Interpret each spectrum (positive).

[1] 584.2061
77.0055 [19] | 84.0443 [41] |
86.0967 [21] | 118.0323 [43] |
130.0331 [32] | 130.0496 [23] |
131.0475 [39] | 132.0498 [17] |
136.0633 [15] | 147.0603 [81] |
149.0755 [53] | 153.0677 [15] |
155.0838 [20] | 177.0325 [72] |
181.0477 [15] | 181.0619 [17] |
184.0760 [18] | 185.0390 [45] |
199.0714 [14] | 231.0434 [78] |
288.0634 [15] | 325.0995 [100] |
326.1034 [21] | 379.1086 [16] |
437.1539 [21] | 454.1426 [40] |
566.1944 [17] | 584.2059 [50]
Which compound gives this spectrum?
Best ion formula, uncertain: C21H38N5O10S2+. Eluted at 2.4 min.
Assigned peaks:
  m/z 77.0055 C2H5OS+
  m/z 84.0443 C4H6NO+
  m/z 86.0967 C5H12N+
  m/z 118.0323 C4H8NOS+
  m/z 130.0331 C5H8NOS+
  m/z 130.0496 C5H8NO3+
  m/z 131.0475 C7H5N3+•
  m/z 136.0633 C5H6N5+
  m/z 147.0603 C5H11N2OS+
  m/z 149.0755 C5H13N2OS+
  m/z 153.0677 C7H9N2O2+
  m/z 181.0477 C5H13N2OS2+
  m/z 181.0619 C8H9N2O3+
  m/z 199.0714 C8H11N2O4+
  m/z 566.1944 C21H36N5O9S2+ (loss of H2O)
  m/z 584.2059 C21H38N5O10S2+ precursor

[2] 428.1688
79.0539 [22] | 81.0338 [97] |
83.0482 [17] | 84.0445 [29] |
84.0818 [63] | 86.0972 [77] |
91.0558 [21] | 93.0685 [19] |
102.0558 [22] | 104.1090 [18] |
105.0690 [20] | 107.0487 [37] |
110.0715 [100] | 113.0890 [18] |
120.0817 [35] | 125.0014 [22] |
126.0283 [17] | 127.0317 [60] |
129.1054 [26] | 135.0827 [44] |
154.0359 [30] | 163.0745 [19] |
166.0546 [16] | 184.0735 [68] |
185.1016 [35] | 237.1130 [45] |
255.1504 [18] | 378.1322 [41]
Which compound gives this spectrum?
Small ions: 120.0817 C8H10N+, 102.0558 C4H8NO2+, 86.0972 C5H12N+, 84.0818 C5H10N+, 84.0445 C4H6NO+. Often a marker: 120.0817 (phenylalanine immonium), 84.0818 (lysine or pipecolate immonium), 84.0445 (glutamate or glutamine fragment); isomers are possible. Eluted at 2.4 min.

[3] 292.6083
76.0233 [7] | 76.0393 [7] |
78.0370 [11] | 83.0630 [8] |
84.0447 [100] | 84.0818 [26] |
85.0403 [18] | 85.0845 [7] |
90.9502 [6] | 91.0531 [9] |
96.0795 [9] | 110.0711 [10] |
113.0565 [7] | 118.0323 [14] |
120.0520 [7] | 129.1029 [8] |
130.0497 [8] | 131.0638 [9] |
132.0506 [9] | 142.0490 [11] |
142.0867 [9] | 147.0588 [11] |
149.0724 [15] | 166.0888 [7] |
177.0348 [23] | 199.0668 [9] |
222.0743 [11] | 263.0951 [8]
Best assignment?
Small ions: 85.0403 C3H5N2O+, 84.0818 C5H10N+, 84.0447 C4H6NO+, 76.0393 C2H6NO2+. Often a marker: 84.0818 (lysine or pipecolate immonium), 84.0447 (glutamate or glutamine fragment); isomers are possible. Eluted at 2.4 min.

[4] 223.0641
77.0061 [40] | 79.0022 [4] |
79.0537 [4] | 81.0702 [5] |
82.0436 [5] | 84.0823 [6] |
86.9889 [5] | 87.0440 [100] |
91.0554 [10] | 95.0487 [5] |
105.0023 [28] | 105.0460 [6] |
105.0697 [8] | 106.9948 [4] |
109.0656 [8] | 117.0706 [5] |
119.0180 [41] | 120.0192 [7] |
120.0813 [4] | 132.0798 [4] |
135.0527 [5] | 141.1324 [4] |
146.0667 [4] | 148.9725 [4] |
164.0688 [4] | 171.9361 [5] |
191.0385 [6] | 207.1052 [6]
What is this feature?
Best ion formula, uncertain: C8H15O5S+. Eluted at 2.4 min.
Assigned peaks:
  m/z 77.0061 C2H5OS+
  m/z 79.0537 C6H7+
  m/z 81.0702 C6H9+
  m/z 87.0440 C4H7O2+
  m/z 91.0554 C7H7+
  m/z 95.0487 C6H7O+
  m/z 105.0697 C8H9+
  m/z 109.0656 C7H9O+
  m/z 191.0385 C7H11O4S+ (loss of CH4O)
Structure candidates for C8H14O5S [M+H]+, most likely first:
  methyl 3-(3-methoxy-3-oxopropyl)sulfinylpropanoate, COC(=O)CCS(=O)CCC(=O)OC (22%)
  something else (78%)

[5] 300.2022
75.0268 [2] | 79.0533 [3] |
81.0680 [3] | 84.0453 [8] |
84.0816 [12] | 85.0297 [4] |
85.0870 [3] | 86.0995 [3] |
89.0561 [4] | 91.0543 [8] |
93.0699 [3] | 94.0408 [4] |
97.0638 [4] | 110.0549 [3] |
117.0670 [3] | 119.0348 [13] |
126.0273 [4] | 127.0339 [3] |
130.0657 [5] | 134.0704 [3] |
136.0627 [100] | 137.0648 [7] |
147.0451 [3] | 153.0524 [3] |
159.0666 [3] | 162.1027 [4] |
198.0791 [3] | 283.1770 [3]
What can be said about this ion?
Small ions: 91.0543 C7H7+, 84.0816 C5H10N+, 84.0453 C4H6NO+. Eluted at 2.4 min.

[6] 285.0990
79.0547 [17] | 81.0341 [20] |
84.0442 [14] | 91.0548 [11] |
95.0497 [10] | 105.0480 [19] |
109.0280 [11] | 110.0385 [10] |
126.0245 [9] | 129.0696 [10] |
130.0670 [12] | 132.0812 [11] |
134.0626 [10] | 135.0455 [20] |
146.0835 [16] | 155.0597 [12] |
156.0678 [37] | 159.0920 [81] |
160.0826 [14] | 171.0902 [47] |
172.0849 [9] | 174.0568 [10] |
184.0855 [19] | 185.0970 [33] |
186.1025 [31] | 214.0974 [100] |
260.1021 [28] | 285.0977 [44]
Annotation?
Best ion formula, uncertain: C14H13N4O3+. Eluted at 2.4 min.
Assigned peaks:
  m/z 79.0547 C6H7+
  m/z 81.0341 C5H5O+
  m/z 84.0442 C4H6NO+
  m/z 91.0548 C7H7+
  m/z 95.0497 C6H7O+
  m/z 109.0280 C6H5O2+
  m/z 129.0696 C10H9+
  m/z 132.0812 C9H10N+
  m/z 135.0455 C8H7O2+
  m/z 146.0835 C9H10N2+•
  m/z 156.0678 C10H8N2+•
  m/z 159.0920 C10H11N2+
  m/z 174.0568 C10H8NO2+
  m/z 186.1025 C11H12N3+ (loss of C3HNO3)
  m/z 214.0974 C12H12N3O+ (loss of C2HNO2)
  m/z 285.0977 C14H13N4O3+ precursor

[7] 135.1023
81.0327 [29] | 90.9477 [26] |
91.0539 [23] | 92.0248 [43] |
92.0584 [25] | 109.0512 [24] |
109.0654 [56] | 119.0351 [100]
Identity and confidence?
Best ion formula, uncertain: C6H15O3+. This scan alone may not settle the call. Much of the strong signal is not assigned to this ion. Eluted at 2.4 min.

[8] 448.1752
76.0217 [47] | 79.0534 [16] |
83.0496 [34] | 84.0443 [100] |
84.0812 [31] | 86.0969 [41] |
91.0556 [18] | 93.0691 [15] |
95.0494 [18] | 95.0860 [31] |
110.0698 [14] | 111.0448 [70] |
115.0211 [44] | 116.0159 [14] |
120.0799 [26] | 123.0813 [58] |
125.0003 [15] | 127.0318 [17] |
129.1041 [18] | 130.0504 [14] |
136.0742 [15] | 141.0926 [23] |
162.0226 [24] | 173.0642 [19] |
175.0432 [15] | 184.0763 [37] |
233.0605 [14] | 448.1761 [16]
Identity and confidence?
Candidate ion formulas, none certain: C18H30N3O8S+ (score 0.13, explains 92%). Small ions: 141.0926 C8H13O2+, 130.0504 C5H8NO3+, 95.0860 C7H11+, 91.0556 C7H7+, 86.0969 C5H12N+, 84.0812 C5H10N+, 84.0443 C4H6NO+. Often a marker: 91.0556 (benzyl or tropylium), 86.0969 (leucine or isoleucine immonium), 84.0812 (lysine or pipecolate immonium); isomers are possible. Eluted at 2.4 min.

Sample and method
Species: Mus musculus
Mass spectrometer: maXis
Health: uninfected control
Material: heart tissue
Study: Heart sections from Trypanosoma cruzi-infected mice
